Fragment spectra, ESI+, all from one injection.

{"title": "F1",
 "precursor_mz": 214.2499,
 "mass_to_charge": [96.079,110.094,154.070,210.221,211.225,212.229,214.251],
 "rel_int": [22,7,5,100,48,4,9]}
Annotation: Tentative composition C14H32N+. A better scan would help confirm this. Much of the strong signal is not assigned to this ion. tR 9.6 min.

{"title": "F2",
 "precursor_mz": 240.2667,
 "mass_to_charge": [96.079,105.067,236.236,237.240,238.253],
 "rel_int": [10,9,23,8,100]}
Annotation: Tentative composition C16H34N+. A better scan would help confirm this. tR 10.0 min.

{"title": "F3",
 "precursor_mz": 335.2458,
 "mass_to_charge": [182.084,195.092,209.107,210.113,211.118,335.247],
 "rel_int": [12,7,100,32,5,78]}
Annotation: Tentative composition C23H31N2+. tR 9.0 min.
Peak formulas, by exact mass: m/z 195.092 C13H11N2+ (loss of C10H20); m/z 209.107 C14H13N2+ (loss of C9H18); m/z 335.247 C23H31N2+ (precursor)

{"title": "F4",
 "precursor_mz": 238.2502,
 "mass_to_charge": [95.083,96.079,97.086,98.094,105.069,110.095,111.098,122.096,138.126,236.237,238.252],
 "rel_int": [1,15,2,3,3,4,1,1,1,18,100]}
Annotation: Tentative composition C16H32N+. A better scan would help confirm this. tR 9.2 min.

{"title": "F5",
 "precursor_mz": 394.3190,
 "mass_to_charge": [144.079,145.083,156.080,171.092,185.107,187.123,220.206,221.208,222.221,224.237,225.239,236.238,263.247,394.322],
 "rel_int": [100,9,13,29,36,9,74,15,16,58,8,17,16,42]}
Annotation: Low-mass fragments fit 156.080 C11H10N+. Formula candidates: C26H40N3+ 0.22. tR 8.9 min.

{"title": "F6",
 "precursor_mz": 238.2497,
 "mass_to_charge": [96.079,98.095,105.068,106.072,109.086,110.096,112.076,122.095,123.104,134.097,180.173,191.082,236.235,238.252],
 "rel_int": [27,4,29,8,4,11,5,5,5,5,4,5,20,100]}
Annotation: Low-mass fragments fit 110.096 C7H12N+, 98.095 C6H12N+. Formula candidates: C16H32N+ 0.30. tR 8.5 min.

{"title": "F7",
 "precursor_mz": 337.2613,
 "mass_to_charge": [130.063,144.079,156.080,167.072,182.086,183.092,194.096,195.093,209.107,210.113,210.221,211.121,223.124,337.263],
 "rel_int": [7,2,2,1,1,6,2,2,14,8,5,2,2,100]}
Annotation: C23H33N2+; most likely C23H32N2 as [M+H]+. No structure assigned. tR 9.7 min.
Peak formulas, by exact mass: m/z 130.063 C9H8N+; m/z 144.079 C10H10N+ (loss of C13H23N); m/z 156.080 C11H10N+ (loss of C12H23N); m/z 183.092 C12H11N2+ (loss of C11H22); m/z 194.096 C14H12N+ (loss of C9H21N); m/z 209.107 C14H13N2+ (loss of C9H20); m/z 210.221 C14H28N+ (loss of C9H5N); m/z 211.121 C14H15N2+ (loss of C9H18); m/z 337.263 C23H33N2+ (precursor)

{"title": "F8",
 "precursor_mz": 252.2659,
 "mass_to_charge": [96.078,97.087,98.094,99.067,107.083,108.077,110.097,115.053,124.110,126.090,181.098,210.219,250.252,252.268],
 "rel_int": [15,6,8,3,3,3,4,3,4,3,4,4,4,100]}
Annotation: Tentative composition C17H34N+. A better scan would help confirm this. tR 9.7 min.

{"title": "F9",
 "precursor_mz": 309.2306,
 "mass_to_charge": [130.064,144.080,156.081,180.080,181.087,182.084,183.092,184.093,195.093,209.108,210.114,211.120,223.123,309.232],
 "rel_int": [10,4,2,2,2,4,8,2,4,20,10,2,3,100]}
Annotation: C21H29N2+; most likely C21H28N2 as [M+H]+. No structure assigned. tR 8.6 min.
Peak formulas, by exact mass: m/z 130.064 C9H8N+ (loss of C12H21N); m/z 144.080 C10H10N+ (loss of C11H19N); m/z 156.081 C11H10N+ (loss of C10H19N); m/z 180.080 C13H10N+ (loss of C8H19N); m/z 183.092 C12H11N2+ (loss of C9H18); m/z 209.108 C14H13N2+ (loss of C7H16); m/z 223.123 C15H15N2+ (loss of C6H14); m/z 309.232 C21H29N2+ (precursor)

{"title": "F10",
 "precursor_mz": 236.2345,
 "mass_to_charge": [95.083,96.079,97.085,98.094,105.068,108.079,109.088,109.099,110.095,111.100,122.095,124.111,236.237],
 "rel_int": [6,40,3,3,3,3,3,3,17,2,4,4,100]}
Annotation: Tentative composition C16H30N+. tR 8.5 min.
Peak formulas, by exact mass: m/z 95.083 C7H11+ (loss of C9H19N); m/z 96.079 C6H10N+ (loss of C10H20); m/z 98.094 C6H12N+ (loss of C10H18); m/z 105.068 C8H9+ (loss of C8H21N); m/z 108.079 C7H10N+ (loss of C9H20); m/z 109.099 C8H13+ (loss of C8H17N); m/z 110.095 C7H12N+ (loss of C9H18); m/z 122.095 C8H12N+ (loss of C8H18); m/z 124.111 C8H14N+ (loss of C8H16); m/z 236.237 C16H30N+ (precursor)

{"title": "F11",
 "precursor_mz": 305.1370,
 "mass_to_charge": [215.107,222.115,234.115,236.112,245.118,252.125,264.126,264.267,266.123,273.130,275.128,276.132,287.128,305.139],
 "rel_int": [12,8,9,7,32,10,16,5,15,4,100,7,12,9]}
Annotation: Likely calcium adduct ion: CaC12H24N3O2Na+. tR 9.8 min.

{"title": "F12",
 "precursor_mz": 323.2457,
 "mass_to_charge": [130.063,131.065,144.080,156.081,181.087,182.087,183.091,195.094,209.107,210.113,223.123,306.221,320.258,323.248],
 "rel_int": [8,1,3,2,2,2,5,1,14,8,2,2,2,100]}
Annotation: C22H31N2+; most likely C22H30N2 as [M+H]+. No structure assigned. tR 9.1 min.
Peak formulas, by exact mass: m/z 130.063 C9H8N+ (loss of C13H23N); m/z 144.080 C10H10N+ (loss of C12H21N); m/z 156.081 C11H10N+ (loss of C11H21N); m/z 183.091 C12H11N2+ (loss of C10H20); m/z 209.107 C14H13N2+ (loss of C8H18); m/z 223.123 C15H15N2+ (loss of C7H16); m/z 306.221 C22H28N+ (loss of NH3); m/z 323.248 C22H31N2+ (precursor)

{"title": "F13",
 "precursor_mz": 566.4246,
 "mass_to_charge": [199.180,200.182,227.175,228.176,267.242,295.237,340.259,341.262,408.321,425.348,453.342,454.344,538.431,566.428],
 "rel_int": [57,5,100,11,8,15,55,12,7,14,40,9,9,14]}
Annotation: Tentatively Viscumamide, CCC(C)C1NC(=O)C(CC(C)C)NC(=O)C(C(C)CC)NC(=O)C(CC(C)C)NC(=O)C(CC(C)C)NC1=O or a related isomer (C30H55N5O5, [M+H]+). Likely class: Carboxylic acids and derivatives. tR 10.3 min.
Peak formulas, by exact mass: m/z 199.180 C11H23N2O+; m/z 267.242 C16H31N2O+; m/z 340.259 C18H34N3O3+; m/z 538.431 C29H56N5O4+ (loss of CO); m/z 566.428 C30H56N5O5+ (precursor)
Candidates for C30H55N5O5 [M+H]+, with the chance of each: 0.19 CC(C)CC1NC(=O)C(CC(C)C)NC(=O)C(CC(C)C)NC(=O)C(CC(C)C)NC(=O)C(CC(C)C)NC1=O; 0.13 Viscumamide, CCC(C)C1NC(=O)C(CC(C)C)NC(=O)C(C(C)CC)NC(=O)C(CC(C)C)NC(=O)C(CC(C)C)NC1=O; 0.07 Clavatustide C, CCC(C)C1NC(=O)C(CC(C)C)NC(=O)C(CC(C)C)NC(=O)C(CC(C)C)NC(=O)C(C(C)CC)NC1=O; 0.07 Cyclo-(L-Ile-Leu-Leu-Leu-Leu), CCC(C)C1NC(=O)C(CC(C)C)NC(=O)C(CC(C)C)NC(=O)C(CC(C)C)NC(=O)C(CC(C)C)NC1=O; 0.54 none of these

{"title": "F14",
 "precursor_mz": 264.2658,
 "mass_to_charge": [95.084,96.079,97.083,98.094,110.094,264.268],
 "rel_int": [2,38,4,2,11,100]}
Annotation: Tentative composition C18H34N+. tR 9.7 min.
Peak formulas, by exact mass: m/z 95.084 C7H11+ (loss of C11H23N); m/z 96.079 C6H10N+ (loss of C12H24); m/z 98.094 C6H12N+ (loss of C12H22); m/z 110.094 C7H12N+ (loss of C11H22); m/z 264.268 C18H34N+ (precursor)
Candidates for C18H33N [M+H]+, with the chance of each: 0.30 5-methyl-4-[(Z)-tridec-5-enyl]-3,4-dihydro-2H-pyrrole, CCCCCCCC=CCCCCC1CCN=C1C; 0.70 none of these

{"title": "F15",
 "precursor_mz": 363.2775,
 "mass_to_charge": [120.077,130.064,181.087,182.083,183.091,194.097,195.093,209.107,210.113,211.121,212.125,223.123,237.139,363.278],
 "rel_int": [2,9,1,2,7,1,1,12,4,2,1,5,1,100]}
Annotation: C25H35N2+; most likely C25H34N2 as [M+H]+. No structure assigned. tR 10.0 min.
Peak formulas, by exact mass: m/z 130.064 C9H8N+; m/z 183.091 C12H11N2+ (loss of C13H24); m/z 209.107 C14H13N2+ (loss of C11H22); m/z 211.121 C14H15N2+ (loss of C11H20); m/z 223.123 C15H15N2+ (loss of C10H20); m/z 363.278 C25H35N2+ (precursor)

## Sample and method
Source: Xenorhabdus
Mass spectrometer: impact
Preparation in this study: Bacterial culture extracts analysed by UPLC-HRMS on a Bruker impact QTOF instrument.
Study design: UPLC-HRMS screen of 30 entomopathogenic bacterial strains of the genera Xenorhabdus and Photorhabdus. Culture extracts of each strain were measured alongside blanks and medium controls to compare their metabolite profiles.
Data set: Xenorhabdus Photorhabdus GoetheUni
Repository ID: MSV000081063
